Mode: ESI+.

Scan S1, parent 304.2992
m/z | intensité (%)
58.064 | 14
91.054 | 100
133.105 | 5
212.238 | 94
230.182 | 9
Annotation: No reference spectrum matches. Candidate ion formulas, none certain: C21H38N+ 0.72. Fragments with one fitting formula: 58.064 C3H8N+. tR 132 s.

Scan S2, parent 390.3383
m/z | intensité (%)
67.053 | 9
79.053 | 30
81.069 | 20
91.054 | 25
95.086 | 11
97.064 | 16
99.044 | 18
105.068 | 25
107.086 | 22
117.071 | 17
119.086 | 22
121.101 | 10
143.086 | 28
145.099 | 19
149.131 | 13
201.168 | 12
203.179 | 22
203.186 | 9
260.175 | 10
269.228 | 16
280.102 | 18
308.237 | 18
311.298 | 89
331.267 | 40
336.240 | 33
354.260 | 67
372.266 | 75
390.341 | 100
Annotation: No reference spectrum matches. No formula scored well. Losses from the precursor: C3H9N to 331.267. Fragments with one fitting formula: 121.101 C9H13+, 107.086 C8H11+, 95.086 C7H11+. tR 127 s.

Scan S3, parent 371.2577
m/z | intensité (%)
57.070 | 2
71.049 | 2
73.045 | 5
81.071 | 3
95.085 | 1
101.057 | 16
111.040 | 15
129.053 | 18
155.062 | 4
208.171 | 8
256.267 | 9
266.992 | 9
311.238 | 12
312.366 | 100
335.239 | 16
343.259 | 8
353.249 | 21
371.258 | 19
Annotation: Best ion formula, uncertain: C24H35O3+. This ion alone may not settle the call. tR 124 s.

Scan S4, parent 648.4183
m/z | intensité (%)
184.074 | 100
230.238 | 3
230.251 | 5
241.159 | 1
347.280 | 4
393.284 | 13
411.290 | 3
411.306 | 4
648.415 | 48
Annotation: Best ion formula, uncertain: C33H63NO9P+. Confidence 0.59. tR 135 s.

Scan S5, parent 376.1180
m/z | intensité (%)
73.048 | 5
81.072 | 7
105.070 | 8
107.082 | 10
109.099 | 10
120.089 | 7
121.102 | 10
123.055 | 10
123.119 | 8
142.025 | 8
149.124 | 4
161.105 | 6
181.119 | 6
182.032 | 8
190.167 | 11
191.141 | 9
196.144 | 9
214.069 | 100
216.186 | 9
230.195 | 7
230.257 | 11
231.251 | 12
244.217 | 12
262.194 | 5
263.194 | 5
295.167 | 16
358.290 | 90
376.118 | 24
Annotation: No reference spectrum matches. No formula scored well. Losses from the precursor: C6H10O5 to 214.069. Fragments with one fitting formula: 121.102 C9H13+. tR 137 s.

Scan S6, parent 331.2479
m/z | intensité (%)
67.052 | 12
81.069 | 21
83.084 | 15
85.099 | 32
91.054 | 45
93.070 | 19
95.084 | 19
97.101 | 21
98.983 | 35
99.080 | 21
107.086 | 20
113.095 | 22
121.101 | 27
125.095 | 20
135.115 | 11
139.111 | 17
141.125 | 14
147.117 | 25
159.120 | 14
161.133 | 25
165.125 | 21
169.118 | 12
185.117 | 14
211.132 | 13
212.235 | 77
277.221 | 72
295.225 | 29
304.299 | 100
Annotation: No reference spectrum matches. No formula scored well. Losses from the precursor: 2 H2O to 295.225. Fragments with one fitting formula: 121.101 C9H13+, 107.086 C8H11+, 97.101 C7H13+, 93.070 C7H9+, 85.099 C6H13+. tR 124 s.

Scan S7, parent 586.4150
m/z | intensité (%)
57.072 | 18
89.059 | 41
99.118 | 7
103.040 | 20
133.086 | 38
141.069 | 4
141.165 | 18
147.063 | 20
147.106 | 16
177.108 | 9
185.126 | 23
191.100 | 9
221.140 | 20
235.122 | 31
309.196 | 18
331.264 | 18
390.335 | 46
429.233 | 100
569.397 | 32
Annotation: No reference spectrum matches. No formula scored well. Fragments with one fitting formula: 99.118 C7H15+, 89.059 C4H9O2+. tR 128 s.

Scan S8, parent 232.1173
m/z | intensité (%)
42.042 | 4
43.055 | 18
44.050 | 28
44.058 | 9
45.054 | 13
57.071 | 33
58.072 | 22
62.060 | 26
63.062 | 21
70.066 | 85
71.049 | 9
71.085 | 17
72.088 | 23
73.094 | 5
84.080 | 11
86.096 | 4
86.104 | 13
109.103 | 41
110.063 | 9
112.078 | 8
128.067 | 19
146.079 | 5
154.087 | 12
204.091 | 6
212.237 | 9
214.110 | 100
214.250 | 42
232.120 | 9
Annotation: The ion is C10H18NO5+. This scan alone may not settle the call. tR 134 s.

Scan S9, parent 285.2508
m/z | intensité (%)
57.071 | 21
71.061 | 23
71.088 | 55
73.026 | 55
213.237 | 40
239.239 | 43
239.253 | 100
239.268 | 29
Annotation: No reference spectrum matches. No formula scored well. Fragments with one fitting formula: 71.061 C3H7N2+, 57.071 C4H9+. tR 135 s.

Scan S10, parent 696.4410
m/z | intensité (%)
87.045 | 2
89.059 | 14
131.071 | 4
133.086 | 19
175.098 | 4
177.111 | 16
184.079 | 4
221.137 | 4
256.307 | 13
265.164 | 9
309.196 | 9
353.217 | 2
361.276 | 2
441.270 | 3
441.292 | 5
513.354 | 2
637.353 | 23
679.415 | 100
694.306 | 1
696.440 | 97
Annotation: The ion is C30H66NO16+. tR 129 s.

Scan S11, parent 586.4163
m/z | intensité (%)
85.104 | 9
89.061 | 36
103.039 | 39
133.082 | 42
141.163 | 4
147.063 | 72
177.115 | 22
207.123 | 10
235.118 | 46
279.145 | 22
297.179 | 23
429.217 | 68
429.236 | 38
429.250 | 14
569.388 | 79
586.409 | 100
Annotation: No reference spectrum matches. No formula scored well. Losses from the precursor: NH3 to 569.388. Fragments with one fitting formula: 89.061 C4H9O2+. tR 128 s.

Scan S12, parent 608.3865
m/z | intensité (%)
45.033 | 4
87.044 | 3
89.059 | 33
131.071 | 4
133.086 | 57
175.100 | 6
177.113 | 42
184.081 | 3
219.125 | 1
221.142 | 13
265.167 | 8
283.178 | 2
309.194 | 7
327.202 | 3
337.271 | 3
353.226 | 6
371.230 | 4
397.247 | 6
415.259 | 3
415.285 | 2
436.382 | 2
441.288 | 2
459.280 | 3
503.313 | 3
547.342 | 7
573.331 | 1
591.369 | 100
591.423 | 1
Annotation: The ion is C26H58NO14+. Likely class: Organooxygen compounds. This scan alone may not settle the call. Confidence 0.97. tR 125 s.

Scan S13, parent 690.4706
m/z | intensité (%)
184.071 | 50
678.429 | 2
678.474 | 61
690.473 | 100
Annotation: A weak lead: PS O-30:2, C36H68NO9P, [M+H]+. This scan alone may not settle the call. Confidence 0.66. tR 124 s.

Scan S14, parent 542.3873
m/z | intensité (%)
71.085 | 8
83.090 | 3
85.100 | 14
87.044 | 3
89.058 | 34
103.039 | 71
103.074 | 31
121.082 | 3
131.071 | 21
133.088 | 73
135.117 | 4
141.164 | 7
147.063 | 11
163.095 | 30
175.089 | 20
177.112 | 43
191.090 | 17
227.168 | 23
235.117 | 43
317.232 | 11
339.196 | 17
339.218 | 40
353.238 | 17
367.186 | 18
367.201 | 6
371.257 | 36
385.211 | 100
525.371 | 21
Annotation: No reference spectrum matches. No formula scored well. Fragments with one fitting formula: 141.164 C10H21+, 89.058 C4H9O2+, 85.100 C6H13+, 71.085 C5H11+. tR 136 s.

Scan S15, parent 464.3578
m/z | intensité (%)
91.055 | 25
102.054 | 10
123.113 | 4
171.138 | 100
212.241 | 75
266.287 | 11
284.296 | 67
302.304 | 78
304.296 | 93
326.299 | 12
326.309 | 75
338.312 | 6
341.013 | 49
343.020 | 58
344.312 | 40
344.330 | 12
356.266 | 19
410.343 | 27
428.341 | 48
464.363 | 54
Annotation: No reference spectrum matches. No formula scored well. Losses from the precursor: 2 H2O to 428.341, C6H10O5 to 302.304, C6H12O6 to 284.296. Fragments with one fitting formula: 102.054 C4H8NO2+. tR 123 s.

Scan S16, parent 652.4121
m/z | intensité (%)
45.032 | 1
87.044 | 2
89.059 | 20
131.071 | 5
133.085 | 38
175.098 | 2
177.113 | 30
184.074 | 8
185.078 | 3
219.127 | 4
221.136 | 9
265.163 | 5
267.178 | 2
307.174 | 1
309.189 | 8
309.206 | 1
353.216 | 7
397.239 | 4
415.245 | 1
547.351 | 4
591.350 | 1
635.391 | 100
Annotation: The ion is C28H62NO15+. tR 128 s.

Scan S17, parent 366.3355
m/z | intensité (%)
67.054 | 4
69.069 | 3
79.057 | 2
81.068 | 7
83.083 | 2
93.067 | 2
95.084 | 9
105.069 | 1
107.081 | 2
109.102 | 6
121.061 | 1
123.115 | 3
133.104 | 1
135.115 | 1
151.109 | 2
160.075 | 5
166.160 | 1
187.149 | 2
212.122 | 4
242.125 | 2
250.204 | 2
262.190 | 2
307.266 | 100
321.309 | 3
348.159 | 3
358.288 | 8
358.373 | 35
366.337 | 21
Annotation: The ion is C23H44NO2+. This scan alone may not settle the call. tR 135 s.

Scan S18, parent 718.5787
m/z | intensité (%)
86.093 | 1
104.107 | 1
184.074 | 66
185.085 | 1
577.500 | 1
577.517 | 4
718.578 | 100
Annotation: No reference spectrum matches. Candidate ion formulas, none certain: C40H80NO9+ 0.61; C39H81N3O6P+ 0.10. The first would be C40H79NO9 as [M+H]+. Assuming C40H80NO9+: assigned ions: 577.517 C37H69O4+, 184.074 C12H10NO+. tR 131 s.

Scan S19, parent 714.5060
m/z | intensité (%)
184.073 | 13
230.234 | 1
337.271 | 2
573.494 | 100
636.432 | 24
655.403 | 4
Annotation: Best ion formula, uncertain: C39H73NO8P+. Likely class: Glycerophospholipids. Confidence 0.80. tR 136 s.

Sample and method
Study design: Metabolites in vinegar were profiled by UPLC-QTOF-MS.
Preparation in this study: UPLC-QTOF-MS of vinegar, positive mode.
Method: positive mode UPLC-QTOF
Run type: pooled QC
Data set: Analysis of metabolites in vinegar using UPLC-Qtof-MS
